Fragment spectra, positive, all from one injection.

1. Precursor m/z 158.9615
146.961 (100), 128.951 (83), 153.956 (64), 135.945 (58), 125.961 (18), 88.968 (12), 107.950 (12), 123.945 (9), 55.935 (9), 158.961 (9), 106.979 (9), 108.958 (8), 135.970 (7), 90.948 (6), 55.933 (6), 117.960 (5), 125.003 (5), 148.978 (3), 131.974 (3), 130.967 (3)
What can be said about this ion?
Reads as inorganic or metal-containing ion. tR 6.6 min.

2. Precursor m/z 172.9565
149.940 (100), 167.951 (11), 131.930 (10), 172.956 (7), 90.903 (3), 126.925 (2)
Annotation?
Reads as inorganic or metal-containing ion. tR 6.6 min.

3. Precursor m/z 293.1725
293.172 (100, precursor), 205.156 (30, C12H22NaO+), 275.161 (24, C15H24NaO3+), 231.172 (11, C14H24NaO+), 247.166 (5, C14H24NaO2+), 98.096 (2), 88.054 (2), 182.840 (2), 79.921 (2), 111.055 (2), 145.140 (2), 60.090 (2), 160.174 (2)
Annotation?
C15H26NaO4+; most likely C15H26O4 as [M+Na]+. No structure assigned. tR 6.7 min.

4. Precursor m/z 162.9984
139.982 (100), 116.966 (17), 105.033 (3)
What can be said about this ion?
Reads as inorganic or metal-containing ion. tR 6.8 min.

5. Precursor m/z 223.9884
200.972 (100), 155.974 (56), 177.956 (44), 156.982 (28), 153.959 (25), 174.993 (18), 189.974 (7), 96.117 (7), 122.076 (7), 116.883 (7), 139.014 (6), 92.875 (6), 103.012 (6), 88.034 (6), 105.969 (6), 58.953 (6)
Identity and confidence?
Reads as inorganic or metal-containing ion. tR 6.8 min.

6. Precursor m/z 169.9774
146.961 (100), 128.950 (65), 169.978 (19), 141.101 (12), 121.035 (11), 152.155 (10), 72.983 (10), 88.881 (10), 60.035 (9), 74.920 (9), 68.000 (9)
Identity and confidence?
Reads as inorganic or metal-containing ion. tR 6.9 min.

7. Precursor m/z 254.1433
254.143 (100, precursor), 198.080 (88, C7H12N5S+ from *Nc1nc(NC2CC2)nc(SC)n1)
Which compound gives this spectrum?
[M+H]+ of C11H19N5S, probably Irgarol, CSc1nc(NC2CC2)nc(NC(C)(C)C)n1. This scan alone may not settle the call. tR 6.9 min.
Structure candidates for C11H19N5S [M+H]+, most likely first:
  Irgarol, CSc1nc(NC2CC2)nc(NC(C)(C)C)n1, p=0.87
  something else, p=0.13

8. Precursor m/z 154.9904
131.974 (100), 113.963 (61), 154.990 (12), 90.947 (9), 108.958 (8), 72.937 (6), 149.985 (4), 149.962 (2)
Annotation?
Reads as inorganic or metal-containing ion. tR 7.1 min.

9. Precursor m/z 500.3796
117.091 (100, C6H13O2+), 59.050 (60, C3H7O+), 175.132 (30, C9H19O3+), 59.047 (12), 233.174 (11, C12H25O4+), 115.075 (9, C6H11O2+), 99.080 (4, C6H11O+), 345.936 (4), 190.787 (3), 113.843 (3), 492.138 (3), 147.140 (3), 203.829 (3), 123.163 (3), 182.996 (3)
Annotation?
[M+NH4]+ of C24H50O9, probably PPG (8), CC(O)COC(C)COC(C)COC(C)COC(C)COC(C)COC(C)COC(C)CO. Likely class: Organooxygen compounds. tR 7.1 min.
Structure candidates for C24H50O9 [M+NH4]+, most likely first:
  PPG (8), CC(O)COC(C)COC(C)COC(C)COC(C)COC(C)COC(C)COC(C)CO, p=0.85
  something else, p=0.15

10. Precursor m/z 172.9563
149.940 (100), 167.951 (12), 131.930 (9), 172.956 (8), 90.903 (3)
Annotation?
Reads as inorganic or metal-containing ion. tR 7.2 min.

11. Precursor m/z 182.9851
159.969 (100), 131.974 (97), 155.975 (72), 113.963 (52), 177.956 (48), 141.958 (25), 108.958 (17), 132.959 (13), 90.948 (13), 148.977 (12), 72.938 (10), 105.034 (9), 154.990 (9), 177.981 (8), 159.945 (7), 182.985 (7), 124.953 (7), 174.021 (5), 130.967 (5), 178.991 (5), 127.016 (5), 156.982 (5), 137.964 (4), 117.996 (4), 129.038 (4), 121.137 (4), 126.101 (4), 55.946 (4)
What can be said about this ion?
Reads as inorganic or metal-containing ion. tR 7.2 min.

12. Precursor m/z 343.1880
143.010 (100, C2H8O5P+), 243.099 (59, C8H20O6P+), 98.984 (39, H4O4P+), 101.096 (38, C6H13O+), 199.073 (33, C6H16O5P+), 83.085 (24, C6H11+), 57.070 (22, C4H9+), 125.000 (22, C2H6O4P+), 187.036 (13, C4H12O6P+), 169.025 (8, C4H10O5P+), 89.060 (7, C4H9O2+), 55.055 (7, C4H7+), 59.050 (4, C3H7O+), 240.232 (4), 116.994 (4), 283.115 (4), 301.357 (4), 247.814 (3), 67.045 (3), 197.220 (3), 333.715 (3), 75.962 (3), 101.987 (3), 247.791 (3), 145.055 (3), 100.936 (3)
Annotation?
Tentatively bis(2-butoxyethyl) 2-hydroxyethyl phosphate, CCCCOCCOP(=O)(OCCO)OCCOCCCC (C14H31O7P, [M+H]+). tR 7.3 min.
Structure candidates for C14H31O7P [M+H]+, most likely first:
  bis(2-butoxyethyl) 2-hydroxyethyl phosphate, CCCCOCCOP(=O)(OCCO)OCCOCCCC, p=0.62
  CCCCOCCOCCOP(=O)(O)OCCOCCCC (in silico), p=0.05
  something else, p=0.33

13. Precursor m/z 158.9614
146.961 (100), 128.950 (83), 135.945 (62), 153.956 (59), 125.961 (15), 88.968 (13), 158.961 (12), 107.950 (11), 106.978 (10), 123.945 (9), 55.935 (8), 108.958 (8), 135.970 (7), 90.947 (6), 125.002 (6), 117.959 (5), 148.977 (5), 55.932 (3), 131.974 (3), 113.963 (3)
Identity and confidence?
Reads as inorganic or metal-containing ion. tR 7.3 min.

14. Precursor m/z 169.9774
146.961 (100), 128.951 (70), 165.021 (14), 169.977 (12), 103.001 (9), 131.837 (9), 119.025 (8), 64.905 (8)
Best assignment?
Reads as inorganic or metal-containing ion. tR 7.4 min.

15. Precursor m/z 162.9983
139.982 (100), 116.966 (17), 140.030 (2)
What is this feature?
Reads as inorganic or metal-containing ion. tR 7.4 min.

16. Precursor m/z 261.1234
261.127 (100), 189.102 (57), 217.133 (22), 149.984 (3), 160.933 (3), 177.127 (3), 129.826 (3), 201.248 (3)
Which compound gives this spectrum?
Precursor loses CO2 to 217.133. Tentative formulas, best first: C14H17N2O3+, score 0.89. If right, neutral C14H16N2O3, [M+H]+. Assuming C14H17N2O3+: assigned ions: 217.133 C13H17N2O+, 189.102 C11H13N2O+, 177.127 C12H17O+. tR 7.5 min.

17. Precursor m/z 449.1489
393.085 (100, C15H23O8P2+), 337.023 (97, C11H15O8P2+), 260.992 (20, C5H11O8P2+), 449.148 (11, precursor), 355.032 (5), 83.049 (4), 58.985 (3), 411.093 (3), 68.068 (2), 170.213 (2), 98.009 (2), 323.760 (2), 255.319 (2), 204.180 (2), 60.915 (2)
Annotation?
C19H31O8P2+; most likely C19H30O8P2 as [M+H]+. No structure assigned. tR 7.6 min.
Structure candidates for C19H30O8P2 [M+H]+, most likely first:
  CC(C)(C)c1ccc(OP2(=O)OCC3(COP(=O)(O)OC3)CO2)c(C(C)(C)C)c1, p=0.51
  something else, p=0.49

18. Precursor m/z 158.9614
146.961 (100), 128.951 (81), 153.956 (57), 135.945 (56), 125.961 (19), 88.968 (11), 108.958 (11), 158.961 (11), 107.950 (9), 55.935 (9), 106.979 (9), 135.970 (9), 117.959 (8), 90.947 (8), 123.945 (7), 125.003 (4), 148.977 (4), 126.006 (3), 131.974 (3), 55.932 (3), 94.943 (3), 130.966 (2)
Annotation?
Reads as inorganic or metal-containing ion. tR 7.7 min.

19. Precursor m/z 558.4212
117.091 (100, C6H13O2+), 59.050 (56, C3H7O+), 175.133 (26, C9H19O3+), 59.047 (16), 115.075 (11, C6H11O2+), 99.081 (8, C6H11O+), 233.174 (6, C12H25O4+), 432.702 (5), 384.424 (4), 519.963 (4), 332.846 (4), 55.027 (4), 86.004 (4), 152.850 (4), 70.939 (4), 263.019 (4), 55.920 (4), 339.347 (4), 259.911 (4), 313.923 (4), 86.880 (4), 161.040 (4)
Annotation?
C27H56O10, seen as [M+NH4]+; assigned to PPG (9), CC(O)COC(C)COC(C)COC(C)COC(C)COC(C)COC(C)COC(C)COC(C)CO. This scan alone may not settle the call. tR 7.8 min.
Structure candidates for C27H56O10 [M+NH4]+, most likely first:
  PPG (9), CC(O)COC(C)COC(C)COC(C)COC(C)COC(C)COC(C)COC(C)COC(C)CO, p=0.91
  something else, p=0.09

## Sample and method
Instrument: LTQ Orbitrap Elite
Method: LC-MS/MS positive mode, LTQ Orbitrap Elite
Run type: blank
Dataset: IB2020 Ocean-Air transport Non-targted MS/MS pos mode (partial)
